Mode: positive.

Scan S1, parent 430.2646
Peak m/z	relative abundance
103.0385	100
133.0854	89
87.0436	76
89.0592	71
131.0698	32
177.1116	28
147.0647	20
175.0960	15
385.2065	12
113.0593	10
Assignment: [M+NH4]+ of C18H36O10; best candidate, uncertain: CCOC(=O)COCCOCCOCCOCCOCCOCCOCCO. Estimated probability 0.68. Retention time: 198 s.
Peaks: 87.0436 C4H7O2+; 89.0592 C4H9O2+; 103.0385 C4H7O3+; 113.0593 C6H9O2+; 131.0698 C6H11O3+; 133.0854 C6H13O3+; 147.0647 C6H11O4+; 175.0960 C8H15O4+; 177.1116 C8H17O4+; 385.2065 C16H33O10+ (loss of C2H7N)
Candidates for C18H36O10 [M+NH4]+, with the chance of each: CCOC(=O)COCCOCCOCCOCCOCCOCCOCCO (0.68); COC(=O)CCOCCOCCOCCOCCOCCOCCOCCO (0.05); none of these (0.27)

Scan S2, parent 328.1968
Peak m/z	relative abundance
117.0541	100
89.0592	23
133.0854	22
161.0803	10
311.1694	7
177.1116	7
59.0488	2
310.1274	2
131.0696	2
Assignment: Likely COC(=O)COCCOCCOCCOCCOCCO (C13H26O8, [M+NH4]+). Likely class: Carboxylic acids and derivatives. Estimated probability 0.73. Retention time: 204 s.
Peaks: 89.0592 C4H9O2+ (piece *CCOCCO); 117.0541 C5H9O3+; 133.0854 C6H13O3+ (piece *CCOCCOCCO); 161.0803 C7H13O4+ (loss of C6H17NO4); 177.1116 C8H17O4+ (piece *CCOCCOCCOCCO); 311.1694 C13H27O8+ (loss of NH3)
Candidates for C13H26O8 [M+NH4]+, with the chance of each: COC(=O)COCCOCCOCCOCCOCCO (0.73); none of these (0.27)

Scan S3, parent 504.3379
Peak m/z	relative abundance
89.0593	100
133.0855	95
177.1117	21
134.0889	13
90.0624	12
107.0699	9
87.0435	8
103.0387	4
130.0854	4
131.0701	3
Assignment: [M+NH4]+ of C22H46O11; best candidate, uncertain: CCOCCOCCOCCOCCOCCOCCOCCOCCOCCOCCO. Likely class: Organooxygen compounds. Estimated probability 0.63. Retention time: 228 s.
Peaks: 87.0435 C4H7O2+; 89.0593 C4H9O2+; 103.0387 C4H7O3+; 107.0699 C4H11O3+; 133.0855 C6H13O3+; 177.1117 C8H17O4+
Candidates for C22H46O11 [M+NH4]+, with the chance of each: CCOCCOCCOCCOCCOCCOCCOCCOCCOCCOCCO (0.63); OCCOCCOCCOCCOCCCCOCCOCCOCCOCCOCCO (0.03); none of these (0.34)

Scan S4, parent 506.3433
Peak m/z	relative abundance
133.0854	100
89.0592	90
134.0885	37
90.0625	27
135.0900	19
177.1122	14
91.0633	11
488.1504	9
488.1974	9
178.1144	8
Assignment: Tentative composition C22H50NO11+. The selected precursor is its M+2 isotope peak. Estimated probability 0.54. Retention time: 223 s.

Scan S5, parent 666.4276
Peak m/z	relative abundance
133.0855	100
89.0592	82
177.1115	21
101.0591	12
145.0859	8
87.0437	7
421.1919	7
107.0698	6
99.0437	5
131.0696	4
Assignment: C29H64NO15+; most likely C29H60O15 as [M+NH4]+. No structure assigned. Likely class: Organooxygen compounds. Estimated probability 0.80. Retention time: 237 s.
Peaks: 87.0437 C4H7O2+; 89.0592 C4H9O2+; 99.0437 C5H7O2+; 101.0591 C5H9O2+; 107.0698 C4H11O3+; 131.0696 C6H11O3+; 133.0855 C6H13O3+; 145.0859 C7H13O3+; 177.1115 C8H17O4+
Candidates for C29H60O15 [M+NH4]+, with the chance of each: COCCOCCOCCOCCOCCOCCOCCOCCOCCOCCOCCOCCOCCOCCO (0.16); OCCOCCOCCOCCOCCOCCOCCCOCCOCCOCCOCCOCCOCCOCCO (in silico) (0.06); none of these (0.78)

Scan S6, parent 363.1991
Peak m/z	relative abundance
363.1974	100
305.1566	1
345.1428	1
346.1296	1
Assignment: The ion is C15H32NaO8+. This ion alone may not settle the call. Retention time: 199 s.

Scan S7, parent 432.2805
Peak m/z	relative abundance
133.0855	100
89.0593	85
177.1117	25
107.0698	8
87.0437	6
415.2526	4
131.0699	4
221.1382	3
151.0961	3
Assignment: Likely Nonaethylene glycol, OCCOCCOCCOCCOCCOCCOCCOCCOCCO (C18H38O10, [M+NH4]+). Estimated probability 0.88. Retention time: 189 s.
Peaks: 87.0437 C4H7O2+; 89.0593 C4H9O2+ (piece *CCOCCO); 107.0698 C4H11O3+ (piece *OCCOCCO); 133.0855 C6H13O3+ (piece *CCOCCOCCO); 177.1117 C8H17O4+ (piece *CCOCCOCCOCCO)
Candidates for C18H38O10 [M+NH4]+, with the chance of each: Nonaethylene glycol, OCCOCCOCCOCCOCCOCCOCCOCCOCCO (0.88); none of these (0.12)

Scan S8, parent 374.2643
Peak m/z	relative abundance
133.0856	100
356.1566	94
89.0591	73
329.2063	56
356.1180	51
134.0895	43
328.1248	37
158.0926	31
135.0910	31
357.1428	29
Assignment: Precursor loses C2H7N to 329.2063. Low-mass fragments fit 135.0910 C8H11N2+, 133.0856 C6H13O3+, 89.0591 C4H9O2+. Possible markers: 133.0856 (polyethylene glycol unit), 89.0591 (polyethylene glycol unit). No formula scored well. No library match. Retention time: 180 s.

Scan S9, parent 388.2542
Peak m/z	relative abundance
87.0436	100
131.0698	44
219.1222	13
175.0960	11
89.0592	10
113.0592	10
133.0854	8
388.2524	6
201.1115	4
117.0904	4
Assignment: [M+NH4]+ of C16H34O9; a weak lead is Octaethylene glycol, OCCOCCOCCOCCOCCOCCOCCOCCO or something close to it. Estimated probability 0.66. Retention time: 233 s.
Peaks: 87.0436 C4H7O2+; 89.0592 C4H9O2+; 113.0592 C6H9O2+; 131.0698 C6H11O3+; 133.0854 C6H13O3+; 175.0960 C8H15O4+; 201.1115 C10H17O4+ (loss of C6H21NO5); 388.2524 precursor
Candidates for C16H34O9 [M+NH4]+, with the chance of each: Octaethylene glycol, OCCOCCOCCOCCOCCOCCOCCOCCO (0.33); none of these (0.67)

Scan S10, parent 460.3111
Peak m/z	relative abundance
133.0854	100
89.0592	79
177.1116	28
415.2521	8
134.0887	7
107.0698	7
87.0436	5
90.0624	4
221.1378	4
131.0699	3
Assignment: [M+NH4]+ of C20H42O10; best candidate, uncertain: PEG-10EO, CCOCCOCCOCCOCCOCCOCCOCCOCCOCCO. Estimated probability 0.55. Retention time: 208 s.
Peaks: 87.0436 C4H7O2+; 89.0592 C4H9O2+; 107.0698 C4H11O3+; 133.0854 C6H13O3+; 177.1116 C8H17O4+; 415.2521 C18H39O10+ (loss of C2H7N)
Candidates for C20H42O10 [M+NH4]+, with the chance of each: PEG-10EO, CCOCCOCCOCCOCCOCCOCCOCCOCCOCCO (0.55); none of these (0.45)

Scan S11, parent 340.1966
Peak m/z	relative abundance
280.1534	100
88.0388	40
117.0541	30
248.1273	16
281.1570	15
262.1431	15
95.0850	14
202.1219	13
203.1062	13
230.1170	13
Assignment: Tentative composition C14H30NO8+. This scan alone may not settle the call. Retention time: 238 s.

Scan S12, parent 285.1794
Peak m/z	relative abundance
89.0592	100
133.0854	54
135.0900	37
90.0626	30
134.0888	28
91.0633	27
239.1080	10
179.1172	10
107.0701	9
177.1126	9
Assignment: Low-mass fragments fit 133.0854 C6H13O3+, 107.0701 C4H11O3+, 89.0592 C4H9O2+. Possible markers: 133.0854 (polyethylene glycol unit), 89.0592 (polyethylene glycol unit). No formula scored well. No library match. Retention time: 155 s.

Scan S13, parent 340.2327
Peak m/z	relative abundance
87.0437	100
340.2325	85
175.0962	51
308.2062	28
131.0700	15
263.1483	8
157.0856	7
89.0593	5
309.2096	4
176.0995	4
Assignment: Tentative composition C15H34NO7+. This scan alone may not settle the call. Estimated probability 0.75. Retention time: 216 s.
Peaks: 87.0437 C4H7O2+; 89.0593 C4H9O2+; 131.0700 C6H11O3+; 157.0856 C8H13O3+ (loss of C7H21NO4); 175.0962 C8H15O4+ (loss of C7H19NO3); 263.1483 C12H23O6+ (loss of C3H11NO); 308.2062 C14H30NO6+ (loss of CH4O); 340.2325 precursor

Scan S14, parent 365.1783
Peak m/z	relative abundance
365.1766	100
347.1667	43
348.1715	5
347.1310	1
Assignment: Precursor loses H2O to 347.1667. Formula candidates: C20H29O4S+ 0.85. The first would be C20H28O4S as [M+H]+. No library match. Retention time: 165 s.

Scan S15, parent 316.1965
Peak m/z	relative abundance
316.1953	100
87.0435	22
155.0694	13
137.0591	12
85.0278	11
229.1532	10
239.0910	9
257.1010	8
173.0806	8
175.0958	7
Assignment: Tentative composition C12H30NO8+. This ion alone may not settle the call. Retention time: 145 s.

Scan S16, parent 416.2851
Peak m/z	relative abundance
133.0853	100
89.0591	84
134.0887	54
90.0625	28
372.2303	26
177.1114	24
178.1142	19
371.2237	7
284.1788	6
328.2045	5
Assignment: C18H42NO9+; most likely C18H38O9 as [M+NH4]+. No structure assigned. Likely class: Organooxygen compounds. Estimated probability 0.79. Retention time: 194 s.
Peaks: 89.0591 C4H9O2+; 133.0853 C6H13O3+; 177.1114 C8H17O4+
Candidates for C18H38O9 [M+NH4]+, with the chance of each: 3,6,9,12,15,18,21,24-octaoxahexacosan-1-ol, CCOCCOCCOCCOCCOCCOCCOCCOCCO (0.48); OCCOCCOCCOCCCCOCCOCCOCCOCCO (0.06); none of these (0.46)

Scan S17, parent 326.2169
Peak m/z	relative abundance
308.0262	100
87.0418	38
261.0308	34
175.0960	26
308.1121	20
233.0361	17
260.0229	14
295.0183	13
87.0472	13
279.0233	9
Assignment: C14H32NO7+; most likely C14H28O7 as [M+NH4]+. No structure assigned. Retention time: 144 s.

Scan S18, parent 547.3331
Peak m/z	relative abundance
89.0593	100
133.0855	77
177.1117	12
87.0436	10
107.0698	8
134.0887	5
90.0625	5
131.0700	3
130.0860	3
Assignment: Likely dodecaethylene glycol, OCCOCCOCCOCCOCCOCCOCCOCCOCCOCCOCCOCCO (C24H50O13, [M+H]+). Likely class: Organooxygen compounds. Estimated probability 0.84. Retention time: 242 s.
Peaks: 87.0436 C4H7O2+; 89.0593 C4H9O2+ (piece *CCOCCO); 107.0698 C4H11O3+ (piece *OCCOCCO); 133.0855 C6H13O3+ (piece *CCOCCOCCO); 177.1117 C8H17O4+ (piece *CCOCCOCCOCCO)
Candidates for C24H50O13 [M+H]+, with the chance of each: dodecaethylene glycol, OCCOCCOCCOCCOCCOCCOCCOCCOCCOCCOCCOCCO (0.84); none of these (0.16)

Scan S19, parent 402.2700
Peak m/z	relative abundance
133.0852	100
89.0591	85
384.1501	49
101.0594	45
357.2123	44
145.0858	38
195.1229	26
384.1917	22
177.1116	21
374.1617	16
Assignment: Tentative composition C17H40NO9+. Retention time: 163 s.

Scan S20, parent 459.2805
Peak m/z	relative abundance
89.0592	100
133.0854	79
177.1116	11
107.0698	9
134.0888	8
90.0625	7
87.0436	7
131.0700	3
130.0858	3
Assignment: [M+H]+ of C20H42O11; best candidate, uncertain: decaethylene glycol, OCCOCCOCCOCCOCCOCCOCCOCCOCCOCCO. Likely class: Organooxygen compounds. Estimated probability 0.70. Retention time: 219 s.
Peaks: 87.0436 C4H7O2+; 89.0592 C4H9O2+; 107.0698 C4H11O3+; 133.0854 C6H13O3+; 177.1116 C8H17O4+
Candidates for C20H42O11 [M+H]+, with the chance of each: decaethylene glycol, OCCOCCOCCOCCOCCOCCOCCOCCOCCOCCO (0.70); none of these (0.30)

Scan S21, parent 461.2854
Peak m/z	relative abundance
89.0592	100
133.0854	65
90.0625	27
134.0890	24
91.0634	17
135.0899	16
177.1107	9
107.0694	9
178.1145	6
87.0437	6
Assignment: Low-mass fragments fit 133.0854 C6H13O3+, 107.0694 C4H11O3+, 89.0592 C4H9O2+, 87.0437 C4H7O2+. Possible markers: 133.0854 (polyethylene glycol unit), 89.0592 (polyethylene glycol unit). No formula scored well. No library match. Retention time: 220 s.

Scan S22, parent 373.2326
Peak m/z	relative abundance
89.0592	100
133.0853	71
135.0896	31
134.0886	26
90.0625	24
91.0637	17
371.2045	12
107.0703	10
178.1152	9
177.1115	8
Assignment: Low-mass fragments fit 133.0853 C6H13O3+, 107.0703 C4H11O3+, 89.0592 C4H9O2+. Possible markers: 133.0853 (polyethylene glycol unit), 89.0592 (polyethylene glycol unit). No formula scored well. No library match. Retention time: 194 s.

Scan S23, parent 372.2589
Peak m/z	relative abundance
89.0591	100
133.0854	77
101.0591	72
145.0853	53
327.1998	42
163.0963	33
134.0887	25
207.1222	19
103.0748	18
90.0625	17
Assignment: C16H38NO8+; most likely C16H34O8 as [M+NH4]+. No structure assigned. Estimated probability 0.85. Retention time: 170 s.
Peaks: 89.0591 C4H9O2+; 101.0591 C5H9O2+; 103.0748 C5H11O2+; 133.0854 C6H13O3+; 145.0853 C7H13O3+; 163.0963 C7H15O4+; 327.1998 C14H31O8+ (loss of C2H7N)

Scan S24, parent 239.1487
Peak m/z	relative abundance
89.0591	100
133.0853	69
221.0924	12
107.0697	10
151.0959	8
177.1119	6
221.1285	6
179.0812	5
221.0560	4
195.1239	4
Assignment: Likely pentaethylene glycol, OCCOCCOCCOCCOCCO (C10H22O6, [M+H]+). This scan alone may not settle the call. Estimated probability 0.83. Retention time: 146 s.
Peaks: 89.0591 C4H9O2+ (piece *CCOCCO); 107.0697 C4H11O3+ (piece *OCCOCCO); 133.0853 C6H13O3+ (piece *CCOCCOCCO); 151.0959 C6H15O4+ (piece *OCCOCCOCCO); 177.1119 C8H17O4+ (piece *CCOCCOCCOCCO)
Candidates for C10H22O6 [M+H]+, with the chance of each: pentaethylene glycol, OCCOCCOCCOCCOCCO (0.83); none of these (0.17)

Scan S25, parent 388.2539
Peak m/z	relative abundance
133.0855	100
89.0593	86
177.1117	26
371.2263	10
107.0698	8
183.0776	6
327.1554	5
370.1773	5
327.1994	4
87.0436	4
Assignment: Likely Octaethylene glycol, OCCOCCOCCOCCOCCOCCOCCOCCO (C16H34O9, [M+NH4]+). Likely class: Organooxygen compounds. Estimated probability 0.89. Retention time: 175 s.
Peaks: 89.0593 C4H9O2+ (piece *CCOCCO); 107.0698 C4H11O3+ (piece *OCCOCCO); 133.0855 C6H13O3+ (piece *CCOCCOCCO); 177.1117 C8H17O4+ (piece *CCOCCOCCOCCO); 327.1994 C14H31O8+ (piece *OCCOCCOCCOCCOCCOCCOCCO); 371.2263 C16H35O9+ (loss of NH3)
Candidates for C16H34O9 [M+NH4]+, with the chance of each: Octaethylene glycol, OCCOCCOCCOCCOCCOCCOCCOCCO (0.89); none of these (0.11)

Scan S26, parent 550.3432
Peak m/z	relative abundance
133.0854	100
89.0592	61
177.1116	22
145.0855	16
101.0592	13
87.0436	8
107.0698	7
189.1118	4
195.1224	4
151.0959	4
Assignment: [M+NH4]+ of C23H48O13; a weak lead is OCCOCCOCCOCC(COCCOCCO)(COCCOCCO)COCCOCCO or something close to it. Estimated probability 0.52. Retention time: 217 s.
Peaks: 87.0436 C4H7O2+; 89.0592 C4H9O2+; 101.0592 C5H9O2+; 107.0698 C4H11O3+; 133.0854 C6H13O3+; 145.0855 C7H13O3+; 177.1116 C8H17O4+; 189.1118 C9H17O4+

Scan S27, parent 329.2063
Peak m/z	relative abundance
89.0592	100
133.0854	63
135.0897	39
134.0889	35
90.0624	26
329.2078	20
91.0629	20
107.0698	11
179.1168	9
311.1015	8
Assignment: Tentative composition C16H29N2O5+. This scan alone may not settle the call. Estimated probability 0.74. Retention time: 176 s.
Peaks: 89.0592 C4H9O2+; 107.0698 C4H11O3+; 133.0854 C6H13O3+ (loss of C10H16N2O2); 179.1168 C10H15N2O+ (loss of C6H14O4); 329.2078 precursor

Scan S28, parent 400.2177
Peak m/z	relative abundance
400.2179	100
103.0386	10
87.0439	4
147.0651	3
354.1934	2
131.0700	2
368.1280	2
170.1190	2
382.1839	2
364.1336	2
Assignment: Tentative composition C16H34NO10+. This scan alone may not settle the call. Retention time: 184 s.

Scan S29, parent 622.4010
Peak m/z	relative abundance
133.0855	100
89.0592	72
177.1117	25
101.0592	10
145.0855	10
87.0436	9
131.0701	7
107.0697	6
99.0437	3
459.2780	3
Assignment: C27H60NO14+; most likely C27H56O14 as [M+NH4]+. No structure assigned. Likely class: Organooxygen compounds. Estimated probability 0.86. Retention time: 229 s.
Peaks: 87.0436 C4H7O2+; 89.0592 C4H9O2+; 101.0592 C5H9O2+; 107.0697 C4H11O3+; 131.0701 C6H11O3+; 133.0855 C6H13O3+; 145.0855 C7H13O3+; 177.1117 C8H17O4+
Candidates for C27H56O14 [M+NH4]+, with the chance of each: COCCOCCOCCOCCOCCOCCOCCOCCOCCOCCOCCOCCOCCO (0.24); OCCOCCOCCOCCOCCOCCOCCCOCCOCCOCCOCCOCCOCCO (in silico) (0.04); CC(COCCOCCOCCOCCOCCOCCO)OCCOCCOCCOCCOCCOCCO (in silico) (0.03); CC(O)COCCOCCOCCOCCOCCOCCOCCOCCOCCOCCOCCOCCO (in silico) (0.03); none of these (0.66)

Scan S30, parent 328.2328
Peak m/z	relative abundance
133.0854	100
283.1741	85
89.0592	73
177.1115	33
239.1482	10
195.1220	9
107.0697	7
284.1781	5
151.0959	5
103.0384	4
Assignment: C14H34NO7+; most likely C14H30O7 as [M+NH4]+. No structure assigned. Estimated probability 0.90. Retention time: 160 s.
Peaks: 89.0592 C4H9O2+; 103.0384 C4H7O3+; 107.0697 C4H11O3+; 133.0854 C6H13O3+ (loss of C8H21NO4); 151.0959 C6H15O4+ (loss of C8H19NO3); 177.1115 C8H17O4+ (loss of C6H17NO3); 195.1220 C8H19O5+ (loss of C6H15NO2); 239.1482 C10H23O6+ (loss of C4H11NO); 283.1741 C12H27O7+ (loss of C2H7N)
Candidates for C14H30O7 [M+NH4]+, with the chance of each: CCOCCOCCOCCOCCOCCOCCO (0.61); none of these (0.39)

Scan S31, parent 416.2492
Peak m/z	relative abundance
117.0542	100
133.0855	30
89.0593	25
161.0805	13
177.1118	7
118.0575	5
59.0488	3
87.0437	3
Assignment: Likely COC(=O)COCCOCCOCCOCCOCCOCCOCCO (C17H34O10, [M+NH4]+). Likely class: Carboxylic acids and derivatives. Estimated probability 0.70. Retention time: 235 s.
Peaks: 89.0593 C4H9O2+ (piece *CCOCCO); 117.0542 C5H9O3+; 133.0855 C6H13O3+ (piece *CCOCCOCCO); 161.0805 C7H13O4+; 177.1118 C8H17O4+ (piece *CCOCCOCCOCCO)
Candidates for C17H34O10 [M+NH4]+, with the chance of each: COC(=O)COCCOCCOCCOCCOCCOCCOCCO (0.70); O=C(O)CCOCCOCCOCCOCCOCCOCCOCCO (0.04); none of these (0.26)

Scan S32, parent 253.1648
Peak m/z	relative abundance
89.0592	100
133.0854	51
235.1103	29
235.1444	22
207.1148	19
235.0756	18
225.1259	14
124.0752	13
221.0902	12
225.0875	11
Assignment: C11H25O6+; most likely C11H24O6 as [M+H]+. No structure assigned. Retention time: 167 s.

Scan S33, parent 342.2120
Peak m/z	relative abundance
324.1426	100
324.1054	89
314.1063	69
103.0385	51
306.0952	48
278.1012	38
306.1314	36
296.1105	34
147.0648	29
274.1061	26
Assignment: The ion is C14H32NO8+. This scan alone may not settle the call. Much of the strong signal is not assigned to this ion. Retention time: 154 s.

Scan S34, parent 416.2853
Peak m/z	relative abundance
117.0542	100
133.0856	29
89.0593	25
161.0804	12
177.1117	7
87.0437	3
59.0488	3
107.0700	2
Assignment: C18H42NO9+; most likely C18H38O9 as [M+NH4]+. No structure assigned. Estimated probability 0.85. Retention time: 234 s.
Peaks: 89.0593 C4H9O2+; 117.0542 C5H9O3+; 133.0856 C6H13O3+; 161.0804 C7H13O4+; 177.1117 C8H17O4+

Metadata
Source given for the study: environmental samples
Instrument: LTQ Orbitrap Elite
Sample metadata: material: seawater or river water; method: LC-MS/MS positive mode, LTQ Orbitrap Elite; site: Imperial Beach; setting: pier ocean water; extract: PPL solid-phase extraction; latitude and longitude as deposited: 32.58 N, 117.14 W
Data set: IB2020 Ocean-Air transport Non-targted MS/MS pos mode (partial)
